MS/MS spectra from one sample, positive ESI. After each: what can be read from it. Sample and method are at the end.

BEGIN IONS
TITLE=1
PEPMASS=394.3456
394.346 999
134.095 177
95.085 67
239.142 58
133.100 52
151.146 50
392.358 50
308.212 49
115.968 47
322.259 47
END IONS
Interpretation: [M+H]+ of C28H43N, probably DODPA, CC(C)(C)CC(C)(C)c1ccc(Nc2ccc(C(C)(C)CC(C)(C)C)cc2)cc1. Observed at 652 s.

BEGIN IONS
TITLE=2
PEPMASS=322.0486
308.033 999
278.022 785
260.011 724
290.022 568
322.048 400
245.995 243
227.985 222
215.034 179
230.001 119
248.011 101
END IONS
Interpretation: Ranked ion formulas (unconfirmed): C13H12N3O5S+ 0.58. The first would be C13H11N3O5S as [M+H]+. Neutral losses: CH4O to 290.022. Observed at 672 s.

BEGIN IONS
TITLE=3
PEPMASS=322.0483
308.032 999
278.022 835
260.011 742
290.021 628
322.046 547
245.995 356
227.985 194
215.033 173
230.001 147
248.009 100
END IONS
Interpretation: Ranked ion formulas (unconfirmed): C13H12N3O5S+ 0.45. Neutral losses: CH4O to 290.021. Observed at 704 s.

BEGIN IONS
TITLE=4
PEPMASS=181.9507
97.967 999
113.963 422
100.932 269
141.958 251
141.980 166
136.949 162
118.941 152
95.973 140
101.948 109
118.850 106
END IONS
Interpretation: Reads as inorganic or metal-containing ion. Observed at 719 s.

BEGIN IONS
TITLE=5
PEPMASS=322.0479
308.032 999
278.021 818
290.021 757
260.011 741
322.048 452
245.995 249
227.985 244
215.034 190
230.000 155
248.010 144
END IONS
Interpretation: Ranked ion formulas (unconfirmed): C13H12N3O5S+ 0.41. Neutral losses: CH4O to 290.021. Observed at 736 s.

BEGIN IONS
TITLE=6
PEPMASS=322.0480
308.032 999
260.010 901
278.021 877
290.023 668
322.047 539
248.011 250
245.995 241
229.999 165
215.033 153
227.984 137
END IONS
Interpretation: Ranked ion formulas (unconfirmed): C13H12N3O5S+ 0.41. Neutral losses: CH4O to 290.023. Observed at 768 s.

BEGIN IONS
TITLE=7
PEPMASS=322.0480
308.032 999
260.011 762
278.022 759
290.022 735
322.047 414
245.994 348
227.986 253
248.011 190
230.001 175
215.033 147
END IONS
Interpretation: Ranked ion formulas (unconfirmed): C13H12N3O5S+ 0.51. The first would be C13H11N3O5S as [M+H]+. Neutral losses: CH4O to 290.022. Observed at 800 s.

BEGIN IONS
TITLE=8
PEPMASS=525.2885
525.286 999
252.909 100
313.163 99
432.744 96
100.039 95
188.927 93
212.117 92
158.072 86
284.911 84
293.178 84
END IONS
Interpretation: Ion formula probably C22H46NaO12+. This ion alone may not settle the call. Observed at 810 s.

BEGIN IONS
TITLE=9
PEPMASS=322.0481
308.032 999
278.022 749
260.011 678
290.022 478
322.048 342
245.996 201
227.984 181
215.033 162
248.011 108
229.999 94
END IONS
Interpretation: Ranked ion formulas (unconfirmed): C13H12N3O5S+ 0.54. The first would be C13H11N3O5S as [M+H]+. Neutral losses: CH4O to 290.022. Observed at 834 s.

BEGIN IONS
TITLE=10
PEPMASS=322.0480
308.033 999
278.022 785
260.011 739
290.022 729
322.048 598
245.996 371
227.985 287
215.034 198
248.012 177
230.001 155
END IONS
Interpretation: Ranked ion formulas (unconfirmed): C13H12N3O5S+ 0.50. The first would be C13H11N3O5S as [M+H]+. Neutral losses: CH4O to 290.022. Observed at 865 s.

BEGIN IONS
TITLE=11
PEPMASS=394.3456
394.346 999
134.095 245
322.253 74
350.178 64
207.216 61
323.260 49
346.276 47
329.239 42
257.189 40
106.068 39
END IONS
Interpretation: Ion formula probably C28H44N+. A better scan would help confirm this. Observed at 892 s.

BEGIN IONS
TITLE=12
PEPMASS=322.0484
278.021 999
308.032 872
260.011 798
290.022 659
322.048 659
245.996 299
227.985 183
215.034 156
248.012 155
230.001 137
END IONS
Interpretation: Ranked ion formulas (unconfirmed): C13H12N3O5S+ 0.61. The first would be C13H11N3O5S as [M+H]+. Neutral losses: CH4O to 290.022. Observed at 898 s.

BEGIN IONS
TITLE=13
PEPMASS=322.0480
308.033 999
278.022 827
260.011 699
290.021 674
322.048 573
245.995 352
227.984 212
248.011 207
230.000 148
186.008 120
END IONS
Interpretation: Ranked ion formulas (unconfirmed): C13H12N3O5S+ 0.48. Neutral losses: CH4O to 290.021. Observed at 929 s.

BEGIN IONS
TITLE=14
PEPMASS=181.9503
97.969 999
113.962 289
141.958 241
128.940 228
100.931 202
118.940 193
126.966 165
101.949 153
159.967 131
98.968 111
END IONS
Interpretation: Reads as inorganic or metal-containing ion. Observed at 957 s.

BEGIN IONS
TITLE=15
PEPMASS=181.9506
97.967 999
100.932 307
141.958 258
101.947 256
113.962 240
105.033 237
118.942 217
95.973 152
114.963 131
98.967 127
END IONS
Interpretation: Reads as inorganic or metal-containing ion. A better scan would help confirm this. Observed at 959 s.

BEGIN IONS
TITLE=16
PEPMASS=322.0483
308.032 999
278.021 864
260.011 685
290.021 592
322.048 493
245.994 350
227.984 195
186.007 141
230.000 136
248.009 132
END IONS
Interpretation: Ranked ion formulas (unconfirmed): C15H13ClNO5+ 0.19. Neutral losses: CH4O to 290.021. Observed at 962 s.

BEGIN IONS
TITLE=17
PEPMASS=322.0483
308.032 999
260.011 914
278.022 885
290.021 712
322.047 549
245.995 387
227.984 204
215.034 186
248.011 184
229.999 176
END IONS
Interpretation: Ranked ion formulas (unconfirmed): C13H12N3O5S+ 0.54. The first would be C13H11N3O5S as [M+H]+. Neutral losses: CH4O to 290.021. Observed at 995 s.

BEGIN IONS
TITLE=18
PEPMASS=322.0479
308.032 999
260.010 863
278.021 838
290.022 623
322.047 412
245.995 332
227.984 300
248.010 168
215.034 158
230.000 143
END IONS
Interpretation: Ranked ion formulas (unconfirmed): C13H12N3O5S+ 0.43. Neutral losses: CH4O to 290.022. Observed at 1027 s.

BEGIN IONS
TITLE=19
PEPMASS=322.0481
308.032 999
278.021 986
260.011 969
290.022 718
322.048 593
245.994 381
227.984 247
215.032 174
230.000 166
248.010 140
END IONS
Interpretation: Ranked ion formulas (unconfirmed): C15H13ClNO5+ 0.09. Neutral losses: CH4O to 290.022. Observed at 1059 s.

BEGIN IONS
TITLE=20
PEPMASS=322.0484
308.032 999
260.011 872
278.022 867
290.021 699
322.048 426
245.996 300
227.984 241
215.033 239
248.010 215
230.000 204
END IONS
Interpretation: Ranked ion formulas (unconfirmed): C15H13ClNO5+ 0.15. Neutral losses: CH4O to 290.021. Observed at 1091 s.

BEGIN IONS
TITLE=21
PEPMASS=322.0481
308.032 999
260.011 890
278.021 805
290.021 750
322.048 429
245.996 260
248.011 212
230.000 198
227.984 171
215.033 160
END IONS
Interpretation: Ranked ion formulas (unconfirmed): C13H12N3O5S+ 0.43. Neutral losses: CH4O to 290.021. Observed at 1123 s.

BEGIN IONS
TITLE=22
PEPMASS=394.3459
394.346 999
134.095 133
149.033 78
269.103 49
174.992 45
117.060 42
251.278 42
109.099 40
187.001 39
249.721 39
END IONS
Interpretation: Ion formula probably C28H44N+. A better scan would help confirm this. Observed at 1131 s.

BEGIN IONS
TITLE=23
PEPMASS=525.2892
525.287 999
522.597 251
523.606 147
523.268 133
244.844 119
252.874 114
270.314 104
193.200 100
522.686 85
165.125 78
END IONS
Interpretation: No annotation. Observed at 1141 s.

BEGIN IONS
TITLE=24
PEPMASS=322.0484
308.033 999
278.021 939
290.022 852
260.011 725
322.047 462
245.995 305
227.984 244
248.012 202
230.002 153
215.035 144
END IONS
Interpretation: Ranked ion formulas (unconfirmed): C13H12N3O5S+ 0.60. The first would be C13H11N3O5S as [M+H]+. Neutral losses: CH4O to 290.022. Observed at 1155 s.

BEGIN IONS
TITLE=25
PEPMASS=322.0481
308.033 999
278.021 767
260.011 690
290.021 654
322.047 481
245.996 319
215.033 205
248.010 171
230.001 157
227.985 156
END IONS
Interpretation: Ranked ion formulas (unconfirmed): C13H12N3O5S+ 0.47. Neutral losses: CH4O to 290.021. Observed at 1185 s.

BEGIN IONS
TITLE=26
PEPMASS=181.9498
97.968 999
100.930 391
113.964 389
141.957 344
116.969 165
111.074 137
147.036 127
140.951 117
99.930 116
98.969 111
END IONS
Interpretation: Reads as inorganic or metal-containing ion. A better scan would help confirm this. Observed at 1200 s.

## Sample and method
MS platform: maXis
This injection: run type: blank
Data set: Cave Bacteria Metabolic Profiling
